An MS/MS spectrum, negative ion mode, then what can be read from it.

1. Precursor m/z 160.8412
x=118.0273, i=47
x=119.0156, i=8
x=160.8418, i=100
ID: Reads as inorganic or metal-containing ion. This scan alone may not settle the call. Confidence 0.74. Retention 1060 s. Energy setting: 10.4.

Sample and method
Species: Homo sapiens
MS platform: Agilent 6550 QTOF
Study design: Case-control metabolomics of follicular fluid from women undergoing IVF, comparing women with unexplained infertility to controls whose male partners had abnormal semen parameters. Samples were analysed by HILIC and reversed-phase LC-MS/MS in positive and negative modes.
Method: HILIC negative mode
Clinical group: unexplained infertility
Material: follicular fluid
Sample: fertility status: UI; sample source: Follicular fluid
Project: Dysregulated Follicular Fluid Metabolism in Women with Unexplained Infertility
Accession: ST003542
